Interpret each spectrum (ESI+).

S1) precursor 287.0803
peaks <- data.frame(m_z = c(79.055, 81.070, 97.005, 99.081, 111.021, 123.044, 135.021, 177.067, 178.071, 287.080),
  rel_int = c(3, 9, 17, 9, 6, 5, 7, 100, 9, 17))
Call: Likely CCC1(COP(C)(=O)OC)COP(C)(=O)OC1 (C9H20O6P2, [M+H]+). Class: Organooxygen compounds. Estimated probability 0.77. Retention 110 s.
Peak formulas, by exact mass: 81.070 = C6H9+ | 97.005 = CH6O3P+ loss of C8H15O3P | 99.081 = C6H11O+ loss of C3H10O5P2 | 111.021 = C2H8O3P+ loss of C7H13O3P | 123.044 = C7H7O2+ loss of C2H14O4P2 | 135.021 = C4H8O3P+ loss of C5H13O3P | 177.067 = C7H14O3P+ (*CC1(CC)COP(C)(=O)OC1) | 287.080 = C9H21O6P2+ (precursor)
Ranked candidates for C9H20O6P2 [M+H]+: 0.77 CCC1(COP(C)(=O)OC)COP(C)(=O)OC1 | 0.23 none of these

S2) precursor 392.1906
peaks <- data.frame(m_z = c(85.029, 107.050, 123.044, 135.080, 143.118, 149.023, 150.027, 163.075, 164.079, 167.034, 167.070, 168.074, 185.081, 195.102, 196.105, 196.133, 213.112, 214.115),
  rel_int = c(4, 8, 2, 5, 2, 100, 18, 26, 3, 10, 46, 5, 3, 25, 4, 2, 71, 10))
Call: Tentatively Dihydrosyringin, COc1cc(CCCO)cc(OC)c1OC1OC(CO)C(O)C(O)C1O or a related isomer (C17H26O9, [M+NH4]+). Class: Organooxygen compounds. Estimated probability 0.62. Retention 111 s.
Peak formulas, by exact mass: 107.050 = C7H7O+ | 135.080 = C9H11O+ | 149.023 = C8H5O3+ | 163.075 = C10H11O2+ | 167.034 = C8H7O4+ | 167.070 = C9H11O3+ | 195.102 = C11H15O3+ loss of C6H15NO6 | 213.112 = C11H17O4+ loss of C6H13NO5
Ranked candidates for C17H26O9 [M+NH4]+: 0.62 Dihydrosyringin, COc1cc(CCCO)cc(OC)c1OC1OC(CO)C(O)C(O)C1O | 0.38 none of these

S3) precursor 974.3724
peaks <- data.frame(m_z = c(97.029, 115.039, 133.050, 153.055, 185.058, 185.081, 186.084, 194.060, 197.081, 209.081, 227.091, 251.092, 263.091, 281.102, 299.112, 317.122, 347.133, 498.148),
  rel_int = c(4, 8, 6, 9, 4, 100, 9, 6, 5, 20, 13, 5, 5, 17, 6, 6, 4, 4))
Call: Ion formula probably C40H64NO26+. Estimated probability 0.67. Retention 113 s.
Peak formulas, by exact mass: 97.029 = C5H5O2+ | 115.039 = C5H7O3+ | 133.050 = C5H9O4+ | 153.055 = C8H9O3+ | 185.081 = C9H13O4+ | 194.060 = C13H8NO+ | 197.081 = C10H13O4+ | 209.081 = C11H13O4+ | 227.091 = C11H15O5+ | 251.092 = C13H15O5+ | 263.091 = C14H15O5+ | 281.102 = C14H17O6+ | 299.112 = C14H19O7+ | 317.122 = C14H21O8+

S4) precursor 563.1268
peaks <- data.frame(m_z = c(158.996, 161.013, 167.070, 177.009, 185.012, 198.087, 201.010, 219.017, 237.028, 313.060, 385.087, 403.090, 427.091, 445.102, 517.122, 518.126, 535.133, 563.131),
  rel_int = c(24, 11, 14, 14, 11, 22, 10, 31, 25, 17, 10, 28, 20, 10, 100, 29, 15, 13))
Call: Precursor loses CO to 535.133, CH2O2 to 517.122. Retention 113 s.

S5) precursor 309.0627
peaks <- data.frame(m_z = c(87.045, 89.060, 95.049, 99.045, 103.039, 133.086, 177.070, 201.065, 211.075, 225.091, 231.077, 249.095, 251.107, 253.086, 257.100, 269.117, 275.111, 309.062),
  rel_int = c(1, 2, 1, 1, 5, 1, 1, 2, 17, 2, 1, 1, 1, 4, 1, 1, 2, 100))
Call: Ion formula C9H20NaO6P2+; adduct and structure open. Another ion of the same compound would help confirm this. Retention 116 s.

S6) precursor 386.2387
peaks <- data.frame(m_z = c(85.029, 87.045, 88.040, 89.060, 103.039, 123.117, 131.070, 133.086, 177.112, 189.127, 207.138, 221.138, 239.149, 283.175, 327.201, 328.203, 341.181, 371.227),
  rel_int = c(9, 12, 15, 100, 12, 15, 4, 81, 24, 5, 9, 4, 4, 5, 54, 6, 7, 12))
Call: Likely formula C16H32O9 ([M+NH4]+, ion C16H36NO9+). This scan alone may not settle the call. Estimated probability 0.84. Retention 117 s.
Peak formulas, by exact mass: 85.029 = C4H5O2+ | 87.045 = C4H7O2+ | 89.060 = C4H9O2+ | 103.039 = C4H7O3+ | 123.117 = C9H15+ | 177.112 = C8H17O4+ | 189.127 = C13H17O+ loss of C3H19NO8 | 207.138 = C13H19O2+ loss of C3H17NO7 | 239.149 = C10H23O6+ loss of C6H13NO3 | 283.175 = C12H27O7+ loss of C4H9NO2 | 327.201 = C14H31O8+ loss of C2H5NO | 341.181 = C14H29O9+ loss of C2H7N
Ranked candidates for C16H32O9 [M+NH4]+: 0.11 CCOC(=O)COCCOCCOCCOCCOCCOCCO | 0.89 none of these

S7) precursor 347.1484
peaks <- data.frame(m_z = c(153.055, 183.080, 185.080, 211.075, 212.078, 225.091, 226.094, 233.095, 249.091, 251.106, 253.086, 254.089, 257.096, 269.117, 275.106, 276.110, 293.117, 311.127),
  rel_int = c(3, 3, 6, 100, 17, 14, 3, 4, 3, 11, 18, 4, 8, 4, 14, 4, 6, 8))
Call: Tentatively Oc1ccc2cc1-c1cc(ccc1O)CC(O)C(O)CC(O)C(O)C2 or a related isomer (C19H22O6, [M+H]+). Estimated probability 0.51. Retention 117 s.
Peak formulas, by exact mass: 185.080 = C9H13O4+ loss of C10H10O2 | 211.075 = C14H11O2+ loss of C5H12O4 | 225.091 = C15H13O2+ loss of C4H10O4 | 251.106 = C17H15O2+ loss of C2H8O4 | 253.086 = C16H13O3+ loss of C3H10O3 | 257.096 = C19H13O+ loss of H10O5 | 269.117 = C17H17O3+ loss of C2H6O3 | 275.106 = C19H15O2+ loss of H8O4 | 293.117 = C19H17O3+ loss of 3 H2O | 311.127 = C19H19O4+ loss of 2 H2O
Ranked candidates for C19H22O6 [M+H]+: 0.35 Oc1ccc2cc1-c1cc(ccc1O)CC(O)C(O)CC(O)C(O)C2 | 0.11 Oc1ccc2cc1-c1cc(ccc1O)CC(O)C(O)C(O)CC(O)C2 | 0.54 none of these

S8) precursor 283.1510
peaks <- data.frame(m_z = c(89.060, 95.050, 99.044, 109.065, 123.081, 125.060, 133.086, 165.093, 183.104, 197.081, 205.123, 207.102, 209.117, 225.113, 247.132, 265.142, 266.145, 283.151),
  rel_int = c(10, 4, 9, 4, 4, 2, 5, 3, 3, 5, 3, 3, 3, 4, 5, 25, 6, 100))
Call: Likely formula C13H24O5 ([M+Na]+, ion C13H24NaO5+). Estimated probability 0.81. Retention 118 s.
Peak formulas, by exact mass: 89.060 = C4H9O2+ loss of C9H15NaO3 | 95.050 = C6H7O+ loss of C7H17NaO4 | 99.044 = C5H7O2+ loss of C8H17NaO3 | 109.065 = C7H9O+ loss of C6H15NaO4 | 123.081 = C8H11O+ loss of C5H13NaO4 | 125.060 = C7H9O2+ loss of C6H15NaO3 | 205.123 = C13H17O2+ loss of H7NaO3 | 209.117 = C12H17O3+ loss of CH7NaO2 | 265.142 = C13H22NaO4+ loss of H2O | 283.151 = C13H24NaO5+ (precursor)

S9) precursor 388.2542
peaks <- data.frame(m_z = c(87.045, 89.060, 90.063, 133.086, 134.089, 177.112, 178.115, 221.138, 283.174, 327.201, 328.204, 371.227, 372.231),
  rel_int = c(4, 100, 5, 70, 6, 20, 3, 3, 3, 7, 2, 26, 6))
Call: Likely Octaethylene glycol, OCCOCCOCCOCCOCCOCCOCCOCCO (C16H34O9, [M+NH4]+). Class: Organooxygen compounds. Estimated probability 0.90. Retention 118 s.
Peak formulas, by exact mass: 87.045 = C4H7O2+ | 89.060 = C4H9O2+ (*CCOCCO) | 177.112 = C8H17O4+ (*CCOCCOCCOCCO) | 327.201 = C14H31O8+ (*OCCOCCOCCOCCOCCOCCOCCO) | 371.227 = C16H35O9+ loss of NH3
Ranked candidates for C16H34O9 [M+NH4]+: 0.90 Octaethylene glycol, OCCOCCOCCOCCOCCOCCOCCOCCO | 0.10 none of these

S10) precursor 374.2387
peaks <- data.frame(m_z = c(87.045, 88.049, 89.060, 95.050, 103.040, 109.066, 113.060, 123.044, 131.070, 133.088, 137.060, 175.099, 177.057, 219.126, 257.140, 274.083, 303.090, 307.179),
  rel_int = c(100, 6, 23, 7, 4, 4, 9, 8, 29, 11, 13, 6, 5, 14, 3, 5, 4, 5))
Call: Ion formula probably C15H36NO9+. Estimated probability 0.66. Retention 119 s.
Peak formulas, by exact mass: 87.045 = C4H7O2+ | 89.060 = C4H9O2+ | 103.040 = C4H7O3+ | 113.060 = C6H9O2+ | 123.044 = C7H7O2+ | 131.070 = C6H11O3+ | 137.060 = C8H9O2+
Ranked candidates for C15H32O9 [M+NH4]+: 0.41 COC(O)COCCOCCOCCOCCOCCOCCO | 0.59 none of these

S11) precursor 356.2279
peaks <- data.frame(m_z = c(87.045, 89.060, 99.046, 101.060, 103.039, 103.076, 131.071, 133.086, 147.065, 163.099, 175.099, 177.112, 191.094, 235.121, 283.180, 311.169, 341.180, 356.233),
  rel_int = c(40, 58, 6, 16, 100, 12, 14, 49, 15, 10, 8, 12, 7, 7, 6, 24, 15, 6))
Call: Likely formula C15H30O8 ([M+NH4]+, ion C15H34NO8+). Estimated probability 0.81. Retention 119 s.
Peak formulas, by exact mass: 87.045 = C4H7O2+ | 89.060 = C4H9O2+ | 101.060 = C5H9O2+ | 103.039 = C4H7O3+ | 103.076 = C5H11O2+ | 131.071 = C6H11O3+ | 147.065 = C6H11O4+ | 177.112 = C8H17O4+ loss of C7H17NO4 | 311.169 = C13H27O8+ loss of C2H7N

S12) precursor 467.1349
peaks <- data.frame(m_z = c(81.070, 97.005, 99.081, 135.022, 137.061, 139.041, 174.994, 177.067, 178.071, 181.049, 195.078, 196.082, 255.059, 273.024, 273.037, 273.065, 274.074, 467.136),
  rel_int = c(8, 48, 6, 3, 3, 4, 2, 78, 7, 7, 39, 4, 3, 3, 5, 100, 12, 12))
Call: Low-mass fragments fit 99.081 C6H11O+, 81.070 C6H9+. Retention 119 s.

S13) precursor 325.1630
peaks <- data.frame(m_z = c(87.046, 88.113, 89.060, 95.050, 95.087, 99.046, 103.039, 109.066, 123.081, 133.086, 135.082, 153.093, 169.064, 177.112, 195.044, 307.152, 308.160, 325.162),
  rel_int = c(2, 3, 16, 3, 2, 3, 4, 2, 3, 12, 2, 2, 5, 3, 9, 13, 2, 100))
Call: Likely formula C15H26O6 ([M+Na]+, ion C15H26NaO6+). This scan alone may not settle the call. Estimated probability 0.74. Retention 119 s.
Peak formulas, by exact mass: 89.060 = C4H9O2+ | 95.050 = C6H7O+ | 103.039 = C4H7O3+ | 123.081 = C8H11O+ | 177.112 = C8H17O4+ loss of C7H9NaO2 | 307.152 = C15H24NaO5+ loss of H2O | 325.162 = C15H26NaO6+ (precursor)

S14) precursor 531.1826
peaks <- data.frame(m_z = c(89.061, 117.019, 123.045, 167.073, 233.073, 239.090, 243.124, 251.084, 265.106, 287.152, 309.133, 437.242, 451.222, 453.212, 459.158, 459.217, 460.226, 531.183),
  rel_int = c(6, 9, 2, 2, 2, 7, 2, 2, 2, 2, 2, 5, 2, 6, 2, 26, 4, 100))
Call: Ion formula C25H32NaO11+; adduct and structure open. Another ion of the same compound would help confirm this. Retention 120 s.

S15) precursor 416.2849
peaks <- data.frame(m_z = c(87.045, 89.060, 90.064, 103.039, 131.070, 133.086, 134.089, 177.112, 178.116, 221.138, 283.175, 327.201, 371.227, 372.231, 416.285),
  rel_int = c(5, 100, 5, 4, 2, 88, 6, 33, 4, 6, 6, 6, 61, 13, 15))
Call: Likely formula C18H38O9 ([M+NH4]+, ion C18H42NO9+). Class: Organooxygen compounds. Estimated probability 0.84. Retention 121 s.
Peak formulas, by exact mass: 87.045 = C4H7O2+ | 89.060 = C4H9O2+ | 177.112 = C8H17O4+ | 221.138 = C10H21O5+ loss of C8H21NO4 | 283.175 = C12H27O7+ loss of C6H15NO2 | 327.201 = C14H31O8+ loss of C4H11NO | 371.227 = C16H35O9+ loss of C2H7N | 416.285 = C18H42NO9+ (precursor)
Ranked candidates for C18H38O9 [M+NH4]+: 0.41 3,6,9,12,15,18,21,24-octaoxahexacosan-1-ol, CCOCCOCCOCCOCCOCCOCCOCCOCCO | 0.59 none of these

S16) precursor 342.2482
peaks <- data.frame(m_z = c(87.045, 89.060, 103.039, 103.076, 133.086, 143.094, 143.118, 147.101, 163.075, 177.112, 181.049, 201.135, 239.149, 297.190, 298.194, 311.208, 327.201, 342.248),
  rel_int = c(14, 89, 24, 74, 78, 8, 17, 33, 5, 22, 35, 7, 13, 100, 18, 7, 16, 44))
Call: Likely formula C15H32O7 ([M+NH4]+, ion C15H36NO7+). This scan alone may not settle the call. Estimated probability 0.75. Retention 121 s.
Peak formulas, by exact mass: 87.045 = C4H7O2+ | 89.060 = C4H9O2+ | 103.039 = C4H7O3+ | 103.076 = C5H11O2+ | 147.101 = C7H15O3+ loss of C8H21NO4 | 163.075 = C10H11O2+ loss of C5H25NO5 | 177.112 = C8H17O4+ loss of C7H19NO3 | 239.149 = C10H23O6+ loss of C5H13NO | 297.190 = C13H29O7+ loss of C2H7N | 311.208 = C14H31O7+ loss of CH5N | 342.248 = C15H36NO7+ (precursor)

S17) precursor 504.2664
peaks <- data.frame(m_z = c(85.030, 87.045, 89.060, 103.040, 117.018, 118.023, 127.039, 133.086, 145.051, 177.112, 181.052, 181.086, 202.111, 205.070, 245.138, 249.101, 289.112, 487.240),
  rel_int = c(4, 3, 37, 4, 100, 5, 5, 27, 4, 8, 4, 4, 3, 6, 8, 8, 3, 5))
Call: Low-mass fragments fit 127.039 C6H7O3+, 117.018 C4H5O4+, 89.060 C4H9O2+. Commonly read as 89.060 (polyethylene glycol unit), though other structures fit. Retention 123 s.

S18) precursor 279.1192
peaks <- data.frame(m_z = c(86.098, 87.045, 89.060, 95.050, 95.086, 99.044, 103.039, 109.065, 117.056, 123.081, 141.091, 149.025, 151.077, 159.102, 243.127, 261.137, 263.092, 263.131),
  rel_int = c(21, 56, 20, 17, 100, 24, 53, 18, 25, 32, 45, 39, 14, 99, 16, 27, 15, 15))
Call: Low-mass fragments fit 159.102 C8H15O3+, 141.091 C8H13O2+, 123.081 C8H11O+, 109.065 C7H9O+, 103.039 C4H7O3+, 99.044 C5H7O2+, 95.086 C7H11+, 95.050 C6H7O+, 89.060 C4H9O2+, 87.045 C4H7O2+. Commonly read as 89.060 (polyethylene glycol unit), though other structures fit. Retention 123 s.

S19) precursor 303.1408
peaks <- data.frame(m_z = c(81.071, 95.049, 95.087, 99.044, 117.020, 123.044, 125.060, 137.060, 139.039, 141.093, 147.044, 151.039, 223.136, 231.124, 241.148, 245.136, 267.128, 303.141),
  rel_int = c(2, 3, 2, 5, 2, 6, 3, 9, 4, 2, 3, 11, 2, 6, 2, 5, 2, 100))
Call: Low-mass fragments fit 125.060 C7H9O2+, 123.044 C7H7O2+, 99.044 C5H7O2+, 95.049 C6H7O+, 81.071 C6H9+. Formula candidates: C12H24NaO7+ (66% of fragment height). Retention 123 s.

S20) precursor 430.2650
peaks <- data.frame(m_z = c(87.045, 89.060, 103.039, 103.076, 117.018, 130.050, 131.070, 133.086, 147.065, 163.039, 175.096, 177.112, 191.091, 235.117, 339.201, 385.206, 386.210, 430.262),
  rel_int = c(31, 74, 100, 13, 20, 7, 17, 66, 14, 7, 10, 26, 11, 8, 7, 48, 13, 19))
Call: Ion formula probably C18H40NO10+. Estimated probability 0.56. Retention 124 s.
Peak formulas, by exact mass: 87.045 = C4H7O2+ | 89.060 = C4H9O2+ | 103.039 = C4H7O3+ | 103.076 = C5H11O2+ | 117.018 = C4H5O4+ | 131.070 = C6H11O3+ | 147.065 = C6H11O4+ | 163.039 = C9H7O3+ | 175.096 = C8H15O4+ | 177.112 = C8H17O4+ | 191.091 = C8H15O5+ | 339.201 = C15H31O8+ loss of C3H9NO2 | 385.206 = C16H33O10+ loss of C2H7N | 430.262 = C18H40NO10+ (precursor)

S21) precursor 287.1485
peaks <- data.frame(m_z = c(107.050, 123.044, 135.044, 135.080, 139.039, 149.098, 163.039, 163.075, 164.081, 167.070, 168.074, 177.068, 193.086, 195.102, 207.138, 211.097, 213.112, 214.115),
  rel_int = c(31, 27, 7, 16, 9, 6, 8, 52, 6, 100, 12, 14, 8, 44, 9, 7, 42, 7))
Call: Likely formula C14H22O6 ([M+H]+, ion C14H23O6+). Estimated probability 0.88. Retention 125 s.
Peak formulas, by exact mass: 107.050 = C7H7O+ loss of C7H16O5 | 123.044 = C7H7O2+ loss of C7H16O4 | 135.044 = C8H7O2+ loss of C6H16O4 | 135.080 = C9H11O+ loss of C5H12O5 | 139.039 = C7H7O3+ loss of C7H16O3 | 167.070 = C9H11O3+ loss of C5H12O3 | 193.086 = C11H13O3+ loss of C3H10O3 | 195.102 = C11H15O3+ loss of C3H8O3 | 207.138 = C13H19O2+ loss of CH4O4 | 211.097 = C11H15O4+ loss of C3H8O2 | 213.112 = C11H17O4+ loss of C3H6O2
Ranked candidates for C14H22O6 [M+H]+: 0.14 COc1cc(CCCO)cc(OC)c1OC(CO)CO | 0.86 none of these

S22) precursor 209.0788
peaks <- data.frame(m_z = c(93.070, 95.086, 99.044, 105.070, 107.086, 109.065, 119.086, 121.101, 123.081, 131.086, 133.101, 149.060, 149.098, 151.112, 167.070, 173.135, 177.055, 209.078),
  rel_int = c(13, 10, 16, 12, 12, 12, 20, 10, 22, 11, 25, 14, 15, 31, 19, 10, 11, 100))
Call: Likely formula C9H14O4 ([M+Na]+, ion C9H14NaO4+). Another ion of the same compound would help confirm this. Estimated probability 0.81. Retention 126 s.
Peak formulas, by exact mass: 93.070 = C7H9+ loss of C2H5NaO4 | 95.086 = C7H11+ loss of C2H3NaO4 | 99.044 = C5H7O2+ loss of C4H7NaO2 | 105.070 = C8H9+ loss of CH5NaO4 | 107.086 = C8H11+ loss of CH3NaO4 | 109.065 = C7H9O+ loss of C2H5NaO3 | 123.081 = C8H11O+ loss of CH3NaO3 | 149.060 = C9H9O2+ loss of H5NaO2 | 167.070 = C9H11O3+ loss of H3NaO | 209.078 = C9H14NaO4+ (precursor)

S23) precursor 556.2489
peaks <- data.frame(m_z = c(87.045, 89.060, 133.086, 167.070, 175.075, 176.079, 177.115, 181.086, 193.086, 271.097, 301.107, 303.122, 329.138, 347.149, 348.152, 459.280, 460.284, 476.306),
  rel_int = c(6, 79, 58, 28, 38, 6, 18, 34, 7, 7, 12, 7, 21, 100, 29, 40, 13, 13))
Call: Low-mass fragments fit 89.060 C4H9O2+, 87.045 C4H7O2+. Commonly read as 89.060 (polyethylene glycol unit), though other structures fit. Retention 127 s.

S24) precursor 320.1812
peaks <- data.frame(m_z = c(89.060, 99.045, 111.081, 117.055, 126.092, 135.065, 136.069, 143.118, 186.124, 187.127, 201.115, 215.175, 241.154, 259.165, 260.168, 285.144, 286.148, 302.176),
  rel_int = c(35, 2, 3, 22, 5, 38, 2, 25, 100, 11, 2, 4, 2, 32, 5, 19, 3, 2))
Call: Precursor loses H2O + NH3 to 285.144. Low-mass fragments fit 143.118 C7H15N2O+, 117.055 C5H9O3+, 89.060 C4H9O2+. Commonly read as 89.060 (polyethylene glycol unit), though other structures fit. Formula candidates: C13H26N3O6+ (82% of fragment height). Retention 128 s.

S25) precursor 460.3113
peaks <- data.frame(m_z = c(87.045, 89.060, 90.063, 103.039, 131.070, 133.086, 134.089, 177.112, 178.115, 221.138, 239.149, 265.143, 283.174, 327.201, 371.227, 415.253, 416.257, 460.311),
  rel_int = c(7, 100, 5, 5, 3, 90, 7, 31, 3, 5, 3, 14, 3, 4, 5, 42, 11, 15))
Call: [M+NH4]+ of C20H42O10; best candidate, uncertain: PEG-10EO, CCOCCOCCOCCOCCOCCOCCOCCOCCOCCO. Class: Organooxygen compounds. Estimated probability 0.55. Retention 129 s.
Peak formulas, by exact mass: 87.045 = C4H7O2+ | 89.060 = C4H9O2+ | 103.039 = C4H7O3+ | 177.112 = C8H17O4+ | 221.138 = C10H21O5+ | 371.227 = C16H35O9+ loss of C4H11NO | 415.253 = C18H39O10+ loss of C2H7N | 460.311 = C20H46NO10+ (precursor)
Ranked candidates for C20H42O10 [M+NH4]+: 0.55 PEG-10EO, CCOCCOCCOCCOCCOCCOCCOCCOCCOCCO | 0.45 none of these

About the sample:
Organism: Homo sapiens
MS platform: Q Exactive
Preparation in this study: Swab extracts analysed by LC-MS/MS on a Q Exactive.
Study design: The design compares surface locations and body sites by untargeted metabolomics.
Material: skin swab
Dataset: MS Human habitat Group 3
Repository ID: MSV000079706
